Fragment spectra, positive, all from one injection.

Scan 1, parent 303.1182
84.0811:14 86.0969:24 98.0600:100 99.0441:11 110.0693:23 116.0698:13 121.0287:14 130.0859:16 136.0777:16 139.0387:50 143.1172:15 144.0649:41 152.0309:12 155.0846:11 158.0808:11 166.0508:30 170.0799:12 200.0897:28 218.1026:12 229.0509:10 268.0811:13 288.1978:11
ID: Best ion formula, uncertain: C12H19N2O7+. Another ion of the same compound would help confirm this. Confidence 0.80. Elutes at 0.5 min.
Peaks:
- 84.0811: C5H10N+
- 86.0969: C5H12N+
- 98.0600: C5H8NO+
- 99.0441: C5H7O2+
- 116.0698: C5H10NO2+
- 121.0287: C7H5O2+
- 130.0859: C6H12NO2+
- 139.0387: C7H7O3+
- 143.1172: C7H15N2O+
- 144.0649: C6H10NO3+
- 158.0808: C7H12NO3+
- 218.1026: C9H16NO5+ (C3H3NO2 lost)
- 268.0811: C12H14NO6+ (H2O + NH3 lost)

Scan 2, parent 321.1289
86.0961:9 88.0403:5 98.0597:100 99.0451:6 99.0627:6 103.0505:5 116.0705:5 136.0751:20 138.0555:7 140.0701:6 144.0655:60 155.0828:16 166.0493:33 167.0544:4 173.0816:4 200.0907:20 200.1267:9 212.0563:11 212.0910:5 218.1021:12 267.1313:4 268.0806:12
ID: C12H21N2O8+; most likely C12H20N2O8 as [M+H]+. No structure assigned. Class: Carboxylic acids and derivatives. Confidence 0.87. Elutes at 0.5 min.
Peaks:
- 86.0961: C5H12N+
- 98.0597: C5H8NO+
- 103.0505: C3H7N2O2+
- 116.0705: C5H10NO2+
- 136.0751: C8H10NO+
- 138.0555: C7H8NO2+
- 140.0701: C7H10NO2+
- 144.0655: C6H10NO3+
- 166.0493: C8H8NO3+
- 173.0816: C8H13O4+
- 200.0907: C9H14NO4+
- 212.0910: C10H14NO4+
- 218.1021: C9H16NO5+
- 268.0806: C12H14NO6+ (2 H2O + NH3 lost)

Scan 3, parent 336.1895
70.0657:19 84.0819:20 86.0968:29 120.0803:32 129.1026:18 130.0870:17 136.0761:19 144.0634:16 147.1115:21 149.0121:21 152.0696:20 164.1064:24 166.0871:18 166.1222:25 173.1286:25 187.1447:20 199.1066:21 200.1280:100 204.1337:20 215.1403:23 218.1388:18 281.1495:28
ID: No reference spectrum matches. No formula scored well. Low-mass fragments fit 173.1286 C8H17N2O2+, 166.1222 C10H16NO+, 136.0761 C8H10NO+, 129.1026 C6H13N2O+, 120.0803 C8H10N+, 86.0968 C5H12N+. Commonly read as 136.0761 (tyrosine immonium), 120.0803 (phenylalanine immonium), 86.0968 (leucine or isoleucine immonium), though other structures fit. Elutes at 0.5 min.

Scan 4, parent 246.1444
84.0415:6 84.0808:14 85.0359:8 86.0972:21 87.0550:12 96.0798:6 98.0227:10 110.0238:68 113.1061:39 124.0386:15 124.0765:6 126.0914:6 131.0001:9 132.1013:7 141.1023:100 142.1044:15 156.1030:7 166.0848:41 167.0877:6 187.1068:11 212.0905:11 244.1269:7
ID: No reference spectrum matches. No formula scored well. Low-mass fragments fit 141.1023 C7H13N2O+, 126.0914 C7H12NO+, 87.0550 C3H7N2O+, 84.0808 C5H10N+. Elutes at 0.6 min.

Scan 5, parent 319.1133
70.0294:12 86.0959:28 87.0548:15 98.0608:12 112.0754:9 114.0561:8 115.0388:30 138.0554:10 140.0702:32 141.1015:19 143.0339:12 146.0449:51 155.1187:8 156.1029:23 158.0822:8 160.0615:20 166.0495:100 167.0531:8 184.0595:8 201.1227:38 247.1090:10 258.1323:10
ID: C12H19N2O8+; most likely C12H18N2O8 as [M+H]+. No structure assigned. Confidence 0.73. Elutes at 0.7 min.
Peaks:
- 70.0294: C3H4NO+
- 86.0959: C5H12N+
- 87.0548: C3H7N2O+
- 98.0608: C5H8NO+
- 112.0754: C6H10NO+
- 115.0388: C5H7O3+
- 138.0554: C7H8NO2+
- 140.0702: C7H10NO2+
- 141.1015: C7H13N2O+
- 143.0339: C6H7O4+
- 146.0449: C5H8NO4+
- 155.1187: C8H15N2O+
- 166.0495: C8H8NO3+
- 184.0595: C8H10NO4+
- 201.1227: C9H17N2O3+

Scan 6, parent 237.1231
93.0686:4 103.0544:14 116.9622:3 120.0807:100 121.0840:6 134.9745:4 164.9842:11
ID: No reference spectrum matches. Candidate ion formulas, none certain: C12H17N2O3+ 0.16. Low-mass fragments fit 120.0807 C8H10N+, 103.0544 C8H7+. Commonly read as 120.0807 (phenylalanine immonium), though other structures fit. Elutes at 0.7 min.

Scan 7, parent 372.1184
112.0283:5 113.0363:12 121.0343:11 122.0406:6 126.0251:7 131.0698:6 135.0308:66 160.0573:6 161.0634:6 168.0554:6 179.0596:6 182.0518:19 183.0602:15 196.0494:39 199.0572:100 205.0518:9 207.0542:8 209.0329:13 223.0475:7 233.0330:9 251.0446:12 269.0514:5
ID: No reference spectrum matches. No formula scored well. Low-mass fragments fit 168.0554 C10H6N3+, 131.0698 C6H11O3+. Elutes at 1.3 min.

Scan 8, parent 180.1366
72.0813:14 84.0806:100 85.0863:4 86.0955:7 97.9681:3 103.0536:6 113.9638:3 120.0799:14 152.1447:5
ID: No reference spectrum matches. No formula scored well. Low-mass fragments fit 84.0806 C5H10N+. Commonly read as 84.0806 (lysine or pipecolate immonium), though other structures fit. Elutes at 1.4 min.

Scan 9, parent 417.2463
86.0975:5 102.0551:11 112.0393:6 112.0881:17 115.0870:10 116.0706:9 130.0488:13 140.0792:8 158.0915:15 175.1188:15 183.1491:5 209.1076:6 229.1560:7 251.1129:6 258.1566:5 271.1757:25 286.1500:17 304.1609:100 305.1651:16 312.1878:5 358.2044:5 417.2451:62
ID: Best ion formula, uncertain: C17H33N6O6+. Confidence 0.76. Elutes at 1.5 min.
Peaks:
- 102.0551: C4H8NO2+
- 112.0393: C5H6NO2+
- 115.0870: C5H11N2O+
- 116.0706: C5H10NO2+
- 158.0915: C6H12N3O2+
- 175.1188: C6H15N4O2+
- 183.1491: C10H19N2O+
- 209.1076: C14H13N2+
- 258.1566: C10H20N5O3+
- 271.1757: C12H23N4O3+
- 286.1500: C11H20N5O4+
- 304.1609: C11H22N5O5+
- 312.1878: C10H26N5O6+
- 417.2451: C17H33N6O6+ precursor

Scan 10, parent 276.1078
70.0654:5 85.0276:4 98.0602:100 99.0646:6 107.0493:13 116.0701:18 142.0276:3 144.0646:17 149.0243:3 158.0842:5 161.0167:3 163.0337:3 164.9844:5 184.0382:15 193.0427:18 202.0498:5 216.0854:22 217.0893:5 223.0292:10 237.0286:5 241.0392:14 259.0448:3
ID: C11H18NO7+; most likely C11H17NO7 as [M+H]+. No structure assigned. Class: Carboxylic acids and derivatives. A better scan would help confirm this. Confidence 0.86. Elutes at 1.5 min.
Peaks:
- 70.0654: C4H8N+
- 85.0276: C4H5O2+
- 98.0602: C5H8NO+
- 107.0493: C7H7O+
- 116.0701: C5H10NO2+
- 144.0646: C6H10NO3+

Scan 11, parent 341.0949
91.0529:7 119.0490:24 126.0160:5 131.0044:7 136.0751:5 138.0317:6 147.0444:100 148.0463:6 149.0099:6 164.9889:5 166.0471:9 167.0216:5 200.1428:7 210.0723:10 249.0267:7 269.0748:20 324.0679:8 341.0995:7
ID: C12H18N2NaO8+; most likely C12H18N2O8 as [M+Na]+. No structure assigned. Another ion of the same compound would help confirm this. Confidence 0.85. Elutes at 1.6 min.
Peaks:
- 119.0490: C8H7O+
- 126.0160: C3H5NNaO3+
- 136.0751: C8H10NO+
- 147.0444: C9H7O2+
- 166.0471: C6H9NNaO3+
- 269.0748: C9H14N2NaO6+ (C3H4O2 lost)
- 324.0679: C12H15NNaO8+ (NH3 lost)

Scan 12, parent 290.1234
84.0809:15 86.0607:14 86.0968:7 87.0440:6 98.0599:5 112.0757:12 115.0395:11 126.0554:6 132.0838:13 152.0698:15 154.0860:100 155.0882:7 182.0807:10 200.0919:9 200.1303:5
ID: C12H20NO7+; most likely C12H19NO7 as [M+H]+. No structure assigned. Class: Carboxylic acids and derivatives. Confidence 0.81. Elutes at 2.5 min.
Peaks:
- 84.0809: C5H10N+
- 86.0607: C4H8NO+
- 86.0968: C5H12N+
- 87.0440: C4H7O2+
- 98.0599: C5H8NO+
- 112.0757: C6H10NO+
- 115.0395: C5H7O3+
- 126.0554: C6H8NO2+
- 152.0698: C8H10NO2+
- 154.0860: C8H12NO2+
- 182.0807: C9H12NO3+
- 200.0919: C9H14NO4+ (C3H6O3 lost)

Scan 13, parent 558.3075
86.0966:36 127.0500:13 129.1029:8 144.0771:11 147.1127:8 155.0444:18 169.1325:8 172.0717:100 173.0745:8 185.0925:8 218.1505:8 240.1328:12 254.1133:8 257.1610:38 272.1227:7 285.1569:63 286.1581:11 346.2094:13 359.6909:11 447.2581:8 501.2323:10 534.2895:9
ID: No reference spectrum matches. No formula scored well. Low-mass fragments fit 172.0717 C6H10N3O3+, 155.0444 C6H7N2O3+, 147.1127 C6H15N2O2+, 144.0771 C5H10N3O2+, 127.0500 C5H7N2O2+, 86.0966 C5H12N+. Commonly read as 86.0966 (leucine or isoleucine immonium), though other structures fit. Elutes at 2.7 min.

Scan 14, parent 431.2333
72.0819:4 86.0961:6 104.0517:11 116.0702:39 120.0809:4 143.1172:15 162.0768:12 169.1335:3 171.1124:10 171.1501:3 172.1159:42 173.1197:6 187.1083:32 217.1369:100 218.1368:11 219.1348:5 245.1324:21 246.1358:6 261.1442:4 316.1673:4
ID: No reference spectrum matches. No formula scored well. Low-mass fragments fit 171.1124 C8H15N2O2+, 116.0702 C5H10NO2+, 86.0961 C5H12N+. Elutes at 2.8 min.

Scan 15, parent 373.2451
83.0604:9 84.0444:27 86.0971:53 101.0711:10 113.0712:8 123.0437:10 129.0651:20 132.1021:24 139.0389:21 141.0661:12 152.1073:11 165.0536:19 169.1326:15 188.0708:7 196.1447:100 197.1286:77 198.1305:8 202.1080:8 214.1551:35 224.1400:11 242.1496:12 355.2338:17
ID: [M+H]+ of C17H32N4O5; a weak lead is Gln-Leu-Ile, CCC(C)C(NC(=O)C(CC(C)C)NC(=O)C(N)CCC(N)=O)C(=O)O or something close to it. Confidence 0.52. Elutes at 3.0 min.
Candidates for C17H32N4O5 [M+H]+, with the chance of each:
- Gln-Ile-Leu, CCC(C)C(NC(=O)C(N)CCC(N)=O)C(=O)NC(CC(C)C)C(=O)O: 13%
- Gln-Leu-Leu, CC(C)CC(NC(=O)C(CC(C)C)NC(=O)C(N)CCC(N)=O)C(=O)O: 12%
- Gln-Leu-Ile, CCC(C)C(NC(=O)C(CC(C)C)NC(=O)C(N)CCC(N)=O)C(=O)O: 8%
- Gln-Ile-Ile, CCC(C)C(NC(=O)C(NC(=O)C(N)CCC(N)=O)C(C)CC)C(=O)O: 6%
- other: 61%
Peaks:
- 83.0604: C4H7N2+
- 84.0444: C4H6NO+
- 86.0971: C5H12N+
- 101.0711: C4H9N2O+
- 113.0712: C5H9N2O+
- 123.0437: C7H7O2+
- 129.0651: C5H9N2O2+
- 132.1021: C6H14NO2+
- 139.0389: C7H7O3+
- 141.0661: C6H9N2O2+
- 152.1073: C9H14NO+
- 165.0536: C9H9O3+
- 169.1326: C9H17N2O+
- 188.0708: C11H10NO2+
- 196.1447: C10H18N3O+
- 197.1286: C10H17N2O2+
- 202.1080: C9H16NO4+
- 214.1551: C10H20N3O2+
- 224.1400: C11H18N3O2+
- 242.1496: C11H20N3O3+
- 355.2338: C17H31N4O4+ (H2O lost)

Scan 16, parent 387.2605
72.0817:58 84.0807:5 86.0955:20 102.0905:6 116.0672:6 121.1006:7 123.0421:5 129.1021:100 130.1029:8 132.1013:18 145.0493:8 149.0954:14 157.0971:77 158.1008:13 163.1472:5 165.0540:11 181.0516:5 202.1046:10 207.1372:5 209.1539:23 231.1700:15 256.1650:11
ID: C18H35N4O5+; most likely C18H34N4O5 as [M+H]+. No structure assigned. Confidence 0.73. Elutes at 3.0 min.
Peaks:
- 84.0807: C5H10N+
- 86.0955: C5H12N+
- 102.0905: C5H12NO+
- 121.1006: C9H13+
- 129.1021: C6H13N2O+
- 132.1013: C6H14NO2+
- 145.0493: C6H9O4+
- 149.0954: C10H13O+
- 157.0971: C7H13N2O2+
- 163.1472: C12H19+
- 165.0540: C9H9O3+
- 207.1372: C13H19O2+
- 209.1539: C13H21O2+
- 231.1700: C11H23N2O3+
- 256.1650: C12H22N3O3+

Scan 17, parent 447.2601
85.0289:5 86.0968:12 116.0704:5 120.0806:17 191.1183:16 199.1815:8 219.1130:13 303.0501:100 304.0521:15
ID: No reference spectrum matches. No formula scored well. Low-mass fragments fit 120.0806 C8H10N+, 116.0704 C5H10NO2+, 86.0968 C5H12N+. Commonly read as 120.0806 (phenylalanine immonium), though other structures fit. Elutes at 3.5 min.

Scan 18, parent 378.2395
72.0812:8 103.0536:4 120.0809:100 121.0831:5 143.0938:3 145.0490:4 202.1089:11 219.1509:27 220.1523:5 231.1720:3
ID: C20H32N3O4+; most likely C20H31N3O4 as [M+H]+. No structure assigned. Confidence 0.96. Elutes at 3.6 min.
Candidates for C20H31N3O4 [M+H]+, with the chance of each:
- Phe-Val-Ile, CCC(C)C(NC(=O)C(NC(=O)C(N)Cc1ccccc1)C(C)C)C(=O)O: 5%
- Phe-Leu-Val, CC(C)CC(NC(=O)C(N)Cc1ccccc1)C(=O)NC(C(=O)O)C(C)C: 5%
- Phe-Ile-Val, CCC(C)C(NC(=O)C(N)Cc1ccccc1)C(=O)NC(C(=O)O)C(C)C: 4%
- other: 86%
Peaks:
- 72.0812: C4H10N+
- 120.0809: C8H10N+
- 202.1089: C12H14N2O+•

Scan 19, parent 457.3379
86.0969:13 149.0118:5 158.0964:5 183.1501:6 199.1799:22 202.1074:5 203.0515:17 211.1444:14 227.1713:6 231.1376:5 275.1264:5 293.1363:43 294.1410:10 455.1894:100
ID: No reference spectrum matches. No formula scored well. Low-mass fragments fit 158.0964 C11H12N+, 86.0969 C5H12N+. Elutes at 3.7 min.

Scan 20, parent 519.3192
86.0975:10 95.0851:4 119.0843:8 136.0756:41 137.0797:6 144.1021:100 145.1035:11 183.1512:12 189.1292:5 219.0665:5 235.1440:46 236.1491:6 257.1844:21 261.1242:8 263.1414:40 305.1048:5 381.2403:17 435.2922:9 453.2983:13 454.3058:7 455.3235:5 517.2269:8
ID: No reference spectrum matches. No formula scored well. Low-mass fragments fit 144.1021 C7H14NO2+, 136.0756 C8H10NO+. Commonly read as 136.0756 (tyrosine immonium), though other structures fit. Elutes at 4.0 min.

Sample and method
Species: Malus domestica
MS platform: maXis
Run details: material: apple cider; strain: Granny
